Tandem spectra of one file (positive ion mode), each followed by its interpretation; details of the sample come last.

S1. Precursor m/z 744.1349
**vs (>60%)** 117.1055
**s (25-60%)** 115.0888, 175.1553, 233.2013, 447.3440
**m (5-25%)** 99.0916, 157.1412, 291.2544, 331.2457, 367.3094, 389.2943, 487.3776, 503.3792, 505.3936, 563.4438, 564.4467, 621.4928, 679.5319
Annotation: Fragments with one fitting formula: 99.0916 C5H11N2+. Formula: undetermined. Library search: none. It comes off at 9.0 min.

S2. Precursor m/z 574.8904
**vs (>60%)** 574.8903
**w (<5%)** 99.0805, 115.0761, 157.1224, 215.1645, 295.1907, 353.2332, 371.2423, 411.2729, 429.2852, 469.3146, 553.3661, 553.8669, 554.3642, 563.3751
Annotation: Fragments with one fitting formula: 99.0805 C6H11O+. Formula: undetermined. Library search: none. It comes off at 8.7 min.

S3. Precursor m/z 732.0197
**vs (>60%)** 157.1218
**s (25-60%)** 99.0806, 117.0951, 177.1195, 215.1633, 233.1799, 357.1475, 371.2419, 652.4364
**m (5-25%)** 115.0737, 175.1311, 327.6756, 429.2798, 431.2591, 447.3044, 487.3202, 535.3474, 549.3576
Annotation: Fragments with one fitting formula: 99.0806 C6H11O+. Formula: undetermined. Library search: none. It comes off at 9.2 min.

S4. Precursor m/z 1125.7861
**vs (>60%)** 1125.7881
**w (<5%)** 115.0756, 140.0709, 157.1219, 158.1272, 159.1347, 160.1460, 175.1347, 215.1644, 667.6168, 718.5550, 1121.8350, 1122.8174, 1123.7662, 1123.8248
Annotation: Fragments with one fitting formula: 140.0709 C7H10NO2+, 115.0756 C6H11O2+. Formula: undetermined. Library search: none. It comes off at 8.7 min.

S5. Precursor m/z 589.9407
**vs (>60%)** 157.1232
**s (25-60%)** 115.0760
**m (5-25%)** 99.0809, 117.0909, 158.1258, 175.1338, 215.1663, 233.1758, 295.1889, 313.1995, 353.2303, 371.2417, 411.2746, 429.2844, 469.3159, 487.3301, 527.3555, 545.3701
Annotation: Fragments with one fitting formula: 117.0909 C6H13O2+, 115.0760 C6H11O2+, 99.0809 C6H11O+. Formula: undetermined. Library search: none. It comes off at 8.8 min.

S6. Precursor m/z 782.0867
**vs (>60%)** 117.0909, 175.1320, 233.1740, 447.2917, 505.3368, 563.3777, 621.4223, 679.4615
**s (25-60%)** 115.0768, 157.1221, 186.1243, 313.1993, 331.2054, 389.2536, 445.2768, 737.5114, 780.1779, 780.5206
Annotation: Fragments with one fitting formula: 117.0909 C6H13O2+. Formula: undetermined. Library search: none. It comes off at 9.2 min.

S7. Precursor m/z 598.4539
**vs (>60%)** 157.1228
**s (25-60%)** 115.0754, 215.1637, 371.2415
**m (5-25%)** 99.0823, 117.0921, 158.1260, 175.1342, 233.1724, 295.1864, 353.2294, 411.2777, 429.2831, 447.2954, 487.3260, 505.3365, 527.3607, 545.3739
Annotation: Fragments with one fitting formula: 115.0754 C6H11O2+. Formula: undetermined. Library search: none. It comes off at 8.8 min.

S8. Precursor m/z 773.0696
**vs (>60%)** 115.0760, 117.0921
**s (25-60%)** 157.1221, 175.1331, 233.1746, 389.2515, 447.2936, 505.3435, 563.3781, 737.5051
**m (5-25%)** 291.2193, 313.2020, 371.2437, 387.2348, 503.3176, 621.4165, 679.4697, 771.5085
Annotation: Fragments with one fitting formula: 115.0760 C6H11O2+. Formula: undetermined. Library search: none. It comes off at 9.2 min.

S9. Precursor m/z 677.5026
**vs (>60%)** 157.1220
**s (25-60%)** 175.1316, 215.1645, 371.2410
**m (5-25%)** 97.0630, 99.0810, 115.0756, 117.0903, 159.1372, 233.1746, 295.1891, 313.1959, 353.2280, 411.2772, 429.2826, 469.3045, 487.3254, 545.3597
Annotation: Fragments with one fitting formula: 115.0756 C6H11O2+, 99.0810 C6H11O+. Formula: undetermined. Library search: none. It comes off at 9.3 min.

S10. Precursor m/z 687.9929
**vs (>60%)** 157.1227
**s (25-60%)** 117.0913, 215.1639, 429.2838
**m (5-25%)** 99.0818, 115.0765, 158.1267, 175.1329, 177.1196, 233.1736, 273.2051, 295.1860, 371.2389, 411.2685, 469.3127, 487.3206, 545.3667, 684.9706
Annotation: Fragments with one fitting formula: 117.0913 C6H13O2+. Formula: undetermined. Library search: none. It comes off at 9.2 min.

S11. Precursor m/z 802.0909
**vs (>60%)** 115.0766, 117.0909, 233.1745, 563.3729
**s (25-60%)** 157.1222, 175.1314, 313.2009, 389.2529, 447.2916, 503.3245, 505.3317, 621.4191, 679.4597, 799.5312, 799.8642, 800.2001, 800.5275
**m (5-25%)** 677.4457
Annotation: Fragments with one fitting formula: 117.0909 C6H13O2+. Formula: undetermined. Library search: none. It comes off at 9.3 min.

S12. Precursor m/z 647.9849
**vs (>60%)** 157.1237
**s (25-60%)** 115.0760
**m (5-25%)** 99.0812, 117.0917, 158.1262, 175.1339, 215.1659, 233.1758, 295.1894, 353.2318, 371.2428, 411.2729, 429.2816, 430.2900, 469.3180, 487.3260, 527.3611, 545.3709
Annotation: Fragments with one fitting formula: 117.0917 C6H13O2+, 115.0760 C6H11O2+. Formula: undetermined. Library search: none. It comes off at 9.1 min.

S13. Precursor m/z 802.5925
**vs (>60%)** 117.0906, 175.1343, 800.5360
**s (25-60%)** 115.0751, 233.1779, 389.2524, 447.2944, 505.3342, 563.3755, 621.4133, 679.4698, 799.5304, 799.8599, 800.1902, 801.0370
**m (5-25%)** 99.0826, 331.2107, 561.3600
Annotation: Ion formula probably C44H85NO9P+. This scan alone may not settle the call. It comes off at 9.4 min.

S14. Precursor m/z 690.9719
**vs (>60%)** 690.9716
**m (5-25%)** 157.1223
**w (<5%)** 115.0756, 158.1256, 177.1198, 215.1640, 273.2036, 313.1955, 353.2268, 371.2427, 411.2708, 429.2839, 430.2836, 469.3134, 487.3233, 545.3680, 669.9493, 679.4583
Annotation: Fragments with one fitting formula: 115.0756 C6H11O2+. Formula: undetermined. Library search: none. It comes off at 9.3 min.

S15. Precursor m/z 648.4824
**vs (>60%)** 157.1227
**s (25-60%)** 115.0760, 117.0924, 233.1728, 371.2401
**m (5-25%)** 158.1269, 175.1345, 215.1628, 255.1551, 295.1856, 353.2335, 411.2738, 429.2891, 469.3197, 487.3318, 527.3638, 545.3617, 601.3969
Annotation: Fragments with one fitting formula: 115.0760 C6H11O2+. Formula: undetermined. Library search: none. It comes off at 9.1 min.

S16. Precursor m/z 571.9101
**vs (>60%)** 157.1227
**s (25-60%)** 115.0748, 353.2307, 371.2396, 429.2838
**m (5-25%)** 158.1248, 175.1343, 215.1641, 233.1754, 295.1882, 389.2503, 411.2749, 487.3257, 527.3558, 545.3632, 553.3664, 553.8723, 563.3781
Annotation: Formula: undetermined. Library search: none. It comes off at 8.6 min.

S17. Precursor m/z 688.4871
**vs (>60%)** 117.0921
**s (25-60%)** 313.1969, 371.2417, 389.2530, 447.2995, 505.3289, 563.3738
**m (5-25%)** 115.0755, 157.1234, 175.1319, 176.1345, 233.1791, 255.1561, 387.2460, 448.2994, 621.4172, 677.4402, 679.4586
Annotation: Fragments with one fitting formula: 115.0755 C6H11O2+. Formula: undetermined. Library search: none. It comes off at 8.7 min.

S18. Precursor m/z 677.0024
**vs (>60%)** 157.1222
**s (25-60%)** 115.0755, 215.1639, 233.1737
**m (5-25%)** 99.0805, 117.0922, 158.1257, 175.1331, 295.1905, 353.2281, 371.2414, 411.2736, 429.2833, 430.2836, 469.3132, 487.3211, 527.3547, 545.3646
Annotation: Fragments with one fitting formula: 115.0755 C6H11O2+, 99.0805 C6H11O+. Formula: undetermined. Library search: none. It comes off at 9.3 min.

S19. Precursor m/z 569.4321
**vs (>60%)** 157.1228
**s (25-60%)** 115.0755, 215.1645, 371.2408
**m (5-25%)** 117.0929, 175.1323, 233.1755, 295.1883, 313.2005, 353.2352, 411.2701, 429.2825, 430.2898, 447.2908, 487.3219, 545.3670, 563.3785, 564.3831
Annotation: Fragments with one fitting formula: 115.0755 C6H11O2+. Formula: undetermined. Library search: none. It comes off at 8.6 min.

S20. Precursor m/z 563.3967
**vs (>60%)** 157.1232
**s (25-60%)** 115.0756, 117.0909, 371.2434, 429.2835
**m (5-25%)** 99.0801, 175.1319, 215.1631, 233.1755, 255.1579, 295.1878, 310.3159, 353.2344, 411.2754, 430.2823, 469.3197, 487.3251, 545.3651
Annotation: Fragments with one fitting formula: 117.0909 C6H13O2+, 115.0756 C6H11O2+. Formula: undetermined. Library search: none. It comes off at 8.6 min.

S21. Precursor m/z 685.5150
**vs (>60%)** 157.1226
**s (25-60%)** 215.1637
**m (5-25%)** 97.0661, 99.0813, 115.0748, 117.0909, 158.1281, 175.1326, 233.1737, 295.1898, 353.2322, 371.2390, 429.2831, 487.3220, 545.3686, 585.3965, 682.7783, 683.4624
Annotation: Fragments with one fitting formula: 117.0909 C6H13O2+. Formula: undetermined. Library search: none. It comes off at 9.3 min.

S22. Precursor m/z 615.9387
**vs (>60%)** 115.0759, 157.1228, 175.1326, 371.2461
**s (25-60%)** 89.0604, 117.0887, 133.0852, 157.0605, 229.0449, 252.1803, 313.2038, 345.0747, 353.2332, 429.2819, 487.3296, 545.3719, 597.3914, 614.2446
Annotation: Fragments with one fitting formula: 157.0605 C6H9N2O3+, 115.0759 C6H11O2+. Formula: undetermined. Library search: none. It comes off at 8.5 min.

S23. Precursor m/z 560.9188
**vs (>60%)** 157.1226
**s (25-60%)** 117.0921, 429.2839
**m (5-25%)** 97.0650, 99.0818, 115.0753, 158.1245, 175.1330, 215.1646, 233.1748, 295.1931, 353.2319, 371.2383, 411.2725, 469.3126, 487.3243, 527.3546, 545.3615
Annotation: Fragments with one fitting formula: 115.0753 C6H11O2+, 97.0650 C6H9O+. Formula: undetermined. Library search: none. It comes off at 8.6 min.

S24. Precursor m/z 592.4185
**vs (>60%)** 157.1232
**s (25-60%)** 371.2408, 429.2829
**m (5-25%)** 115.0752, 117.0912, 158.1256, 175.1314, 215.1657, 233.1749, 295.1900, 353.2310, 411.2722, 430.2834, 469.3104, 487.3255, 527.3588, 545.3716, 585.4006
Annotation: Fragments with one fitting formula: 117.0912 C6H13O2+, 115.0752 C6H11O2+. Formula: undetermined. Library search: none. It comes off at 8.8 min.

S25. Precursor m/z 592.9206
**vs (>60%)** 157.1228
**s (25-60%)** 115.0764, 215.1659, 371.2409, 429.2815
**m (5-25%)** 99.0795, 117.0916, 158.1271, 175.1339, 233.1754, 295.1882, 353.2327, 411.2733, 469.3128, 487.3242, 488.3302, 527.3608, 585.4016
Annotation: Fragments with one fitting formula: 117.0916 C6H13O2+. Formula: undetermined. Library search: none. It comes off at 8.8 min.

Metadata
Mass spectrometer: impact
Method: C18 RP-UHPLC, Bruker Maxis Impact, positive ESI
Run type: blank
Project: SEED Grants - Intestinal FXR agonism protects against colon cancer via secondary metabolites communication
Keywords: SEED Grants, Mouse, GNPS, Metabolomics
Accession: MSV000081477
